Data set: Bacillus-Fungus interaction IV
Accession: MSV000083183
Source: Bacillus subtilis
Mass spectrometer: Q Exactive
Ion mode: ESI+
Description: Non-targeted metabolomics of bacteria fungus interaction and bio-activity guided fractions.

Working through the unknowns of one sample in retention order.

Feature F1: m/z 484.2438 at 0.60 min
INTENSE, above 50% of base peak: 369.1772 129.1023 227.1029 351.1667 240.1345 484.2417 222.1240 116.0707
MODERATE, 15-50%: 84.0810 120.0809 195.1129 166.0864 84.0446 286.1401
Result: Fragments with one fitting formula: 129.1023 C6H13N2O+, 120.0809 C8H10N+, 116.0707 C5H10NO2+, 84.0810 C5H10N+, 84.0446 C4H6NO+.

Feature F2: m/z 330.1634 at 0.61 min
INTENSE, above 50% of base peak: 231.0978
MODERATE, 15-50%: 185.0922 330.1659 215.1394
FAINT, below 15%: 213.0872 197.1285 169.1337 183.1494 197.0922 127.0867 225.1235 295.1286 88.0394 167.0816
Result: Fragments with one fitting formula: 169.1337 C9H17N2O+, 127.0867 C6H11N2O+.

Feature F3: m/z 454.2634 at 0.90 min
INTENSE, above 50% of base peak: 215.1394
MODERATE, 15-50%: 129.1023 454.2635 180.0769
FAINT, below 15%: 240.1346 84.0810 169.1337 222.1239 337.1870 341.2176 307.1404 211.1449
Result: Fragments with one fitting formula: 129.1023 C6H13N2O+, 84.0810 C5H10N+.

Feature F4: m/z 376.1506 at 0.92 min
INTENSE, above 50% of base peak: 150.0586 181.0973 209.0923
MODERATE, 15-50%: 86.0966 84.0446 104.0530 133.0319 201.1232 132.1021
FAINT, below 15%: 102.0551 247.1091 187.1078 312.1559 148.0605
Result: Fragments with one fitting formula: 132.1021 C6H14NO2+, 102.0551 C4H8NO2+, 86.0966 C5H12N+, 84.0446 C4H6NO+.

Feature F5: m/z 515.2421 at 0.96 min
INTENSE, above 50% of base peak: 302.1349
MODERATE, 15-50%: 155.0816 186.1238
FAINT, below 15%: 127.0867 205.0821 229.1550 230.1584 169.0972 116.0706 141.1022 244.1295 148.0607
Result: Fragments with one fitting formula: 155.0816 C7H11N2O2+, 127.0867 C6H11N2O+.

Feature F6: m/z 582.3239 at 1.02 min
INTENSE, above 50% of base peak: 129.1023 [C6H13N2O+]
MODERATE, 15-50%: 582.3251 [C26H44N7O8+ precursor] 84.0810 [C5H10N+] 215.1393 [C10H19N2O3+]
FAINT, below 15%: 240.1344 [C11H18N3O3+] 167.0818 [C8H11N2O2+] 484.2424 [C21H34N5O8+ loss of C5H10N2] 195.0765 84.0447 129.0659 368.1922
Result: Ion C26H44N7O8+, likely [M+H]+ of C26H43N7O8; structure open. Likely class: Polypeptides. Estimated probability 0.89.
Structure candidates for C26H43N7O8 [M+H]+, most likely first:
  CC(C)C(NC(=O)C1CCCN1C(=O)C(CCCCN)NC(=O)C(CCC(N)=O)NC(=O)C1CCC(=O)N1)C(=O)O (in silico), p=19%
  none of these, p=81%

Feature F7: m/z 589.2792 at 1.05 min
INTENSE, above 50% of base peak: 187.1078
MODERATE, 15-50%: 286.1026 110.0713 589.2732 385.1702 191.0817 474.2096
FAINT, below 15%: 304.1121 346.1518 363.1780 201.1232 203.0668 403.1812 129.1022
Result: Fragments with one fitting formula: 110.0713 C5H8N3+.

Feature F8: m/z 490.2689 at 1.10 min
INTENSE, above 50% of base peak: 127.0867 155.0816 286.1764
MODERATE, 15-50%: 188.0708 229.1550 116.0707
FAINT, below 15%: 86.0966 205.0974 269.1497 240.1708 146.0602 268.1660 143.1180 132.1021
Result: Fragments with one fitting formula: 155.0816 C7H11N2O2+, 143.1180 C7H15N2O+, 127.0867 C6H11N2O+, 116.0707 C5H10NO2+, 86.0966 C5H12N+.

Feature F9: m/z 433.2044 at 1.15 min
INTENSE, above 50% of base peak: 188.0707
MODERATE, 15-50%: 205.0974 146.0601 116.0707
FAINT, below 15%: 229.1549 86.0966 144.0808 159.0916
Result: Fragments with one fitting formula: 116.0707 C5H10NO2+, 86.0966 C5H12N+.

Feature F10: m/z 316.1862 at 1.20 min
INTENSE, above 50% of base peak: 229.1550 [C11H21N2O3+ loss of C3H5NO2] 157.0974 [C7H13N2O2+] 185.0922 [C8H13N2O3+]
MODERATE, 15-50%: 316.1867 [C14H26N3O5+ precursor] 86.0966 [C5H12N+] 116.0707 [C5H10NO2+] 173.1286 [C8H17N2O2+]
FAINT, below 15%: 132.1021 [C6H14NO2+] 183.1494 [C10H19N2O+] 217.1446 [C11H21O4+ loss of C3H5N3O] 201.1233 [C9H17N2O3+] 129.1023 [C6H13N2O+] 215.1389 [C10H19N2O3+] 84.0809 [C5H10N+]
Result: Ion C14H26N3O5+, likely [M+H]+ of C14H25N3O5; structure open. Estimated probability 0.99.
Structure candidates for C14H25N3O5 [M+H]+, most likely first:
  Ser-Pro-Ile, CCC(C)C(NC(=O)C1CCCN1C(=O)C(N)CO)C(=O)O, p=30%
  Ser-Pro-Leu, CC(C)CC(NC(=O)C1CCCN1C(=O)C(N)CO)C(=O)O, p=21%
  none of these, p=49%

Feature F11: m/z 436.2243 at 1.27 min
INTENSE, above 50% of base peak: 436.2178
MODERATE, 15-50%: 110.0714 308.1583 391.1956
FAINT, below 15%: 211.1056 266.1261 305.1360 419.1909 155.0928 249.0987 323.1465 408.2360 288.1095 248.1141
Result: Fragments with one fitting formula: 155.0928 C6H11N4O+, 110.0714 C5H8N3+.

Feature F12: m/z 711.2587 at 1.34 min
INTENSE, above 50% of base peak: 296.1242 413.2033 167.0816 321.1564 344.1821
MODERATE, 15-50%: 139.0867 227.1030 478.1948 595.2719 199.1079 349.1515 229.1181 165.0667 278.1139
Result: Fragments with one fitting formula: 139.0867 C7H11N2O+. Candidate ion formulas, none certain: C27H43N4O18+, score 0.16.

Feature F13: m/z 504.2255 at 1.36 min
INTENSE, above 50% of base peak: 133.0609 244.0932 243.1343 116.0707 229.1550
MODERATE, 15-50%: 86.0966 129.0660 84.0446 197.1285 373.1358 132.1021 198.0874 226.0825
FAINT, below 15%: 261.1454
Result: Fragments with one fitting formula: 132.1021 C6H14NO2+, 129.0660 C5H9N2O2+, 116.0707 C5H10NO2+, 86.0966 C5H12N+, 84.0446 C4H6NO+. Candidate ion formulas, none certain: C27H30N5O5+, score 0.12.

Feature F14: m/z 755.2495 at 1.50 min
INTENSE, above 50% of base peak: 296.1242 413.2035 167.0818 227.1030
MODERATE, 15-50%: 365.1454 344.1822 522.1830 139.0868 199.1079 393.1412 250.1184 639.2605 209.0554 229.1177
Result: Fragments with one fitting formula: 167.0818 C8H11N2O2+, 139.0868 C7H11N2O+.

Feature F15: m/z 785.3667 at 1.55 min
INTENSE, above 50% of base peak: 84.0810 [C5H10N+] 583.2727 129.1023 [C6H13N2O+] 240.1344 [C11H18N3O3+]
MODERATE, 15-50%: 203.1027 [C8H15N2O4+] 785.3665 [C33H53N8O14+ precursor] 484.2046 222.1241 [C11H16N3O2+] 351.1666 555.2781 369.1768 339.2025
FAINT, below 15%: 565.2623 205.0973 [C11H13N2O2+]
Result: Ion C33H53N8O14+, likely [M+H]+ of C33H52N8O14; structure open. Estimated probability 0.83.
Structure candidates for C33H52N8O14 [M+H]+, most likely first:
  CC(C)C(NC(=O)C(CC(=O)O)NC(=O)C(CCC(=O)O)NC(=O)C(CCCCN)NC(=O)C1CCC(=O)N1)C(=O)N1CCCC1C(=O)NC(CO)C(=O)O (in silico), p=17%
  none of these, p=83%
